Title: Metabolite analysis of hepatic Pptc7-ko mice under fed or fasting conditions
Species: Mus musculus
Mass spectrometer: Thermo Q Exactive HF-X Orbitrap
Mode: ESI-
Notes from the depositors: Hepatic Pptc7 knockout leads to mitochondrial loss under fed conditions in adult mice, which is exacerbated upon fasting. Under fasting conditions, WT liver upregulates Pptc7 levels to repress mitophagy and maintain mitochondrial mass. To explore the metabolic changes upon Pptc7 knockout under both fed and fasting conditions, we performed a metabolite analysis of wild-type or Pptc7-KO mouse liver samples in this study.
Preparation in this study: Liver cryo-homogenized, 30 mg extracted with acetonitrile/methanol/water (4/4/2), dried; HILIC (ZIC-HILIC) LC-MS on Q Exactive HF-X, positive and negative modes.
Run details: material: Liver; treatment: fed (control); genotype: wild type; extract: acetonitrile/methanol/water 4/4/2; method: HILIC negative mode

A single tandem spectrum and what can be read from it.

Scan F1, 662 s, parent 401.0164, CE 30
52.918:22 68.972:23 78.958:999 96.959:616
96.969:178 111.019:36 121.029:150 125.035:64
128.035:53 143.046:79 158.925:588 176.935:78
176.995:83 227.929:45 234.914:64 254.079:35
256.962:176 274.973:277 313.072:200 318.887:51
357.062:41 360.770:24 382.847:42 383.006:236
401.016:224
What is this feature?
[M-H]- of C10H16N2O11P2; best candidate, uncertain: TDP, Cc1cn(C2CC(O)C(COP(=O)(O)OP(=O)(O)O)O2)c(=O)[nH]c1=O. Likely class: Pyrimidine nucleotides.
Ranked candidates for C10H16N2O11P2 [M-H]-: TDP, Cc1cn(C2CC(O)C(COP(=O)(O)OP(=O)(O)O)O2)c(=O)[nH]c1=O (59%); NOC1=NC(=O)C(C2CC(O)C(COP(=O)(O)OP(=O)(O)O)O2)C=C1 (9%); Cc1cn(C2CCC(COOP(=O)(O)OP(=O)(O)O)O2)c(=O)[nH]c1=O (4%); Cc1cn(C2(P(=O)(O)OP(=O)(O)O)CC(O)C(CO)O2)c(=O)[nH]c1=O (3%); something else (25%)
Peaks: 78.958 = O3P-; 96.969 = H2O4P-; 121.029 = C7H5O2-; 125.035 = C5H5N2O2-; 128.035 = C5H6NO3-; 176.995 = C5H6O5P-; 256.962 = C5H7O8P2- (loss of C5H8N2O3); 401.016 = C10H15N2O11P2- precursor
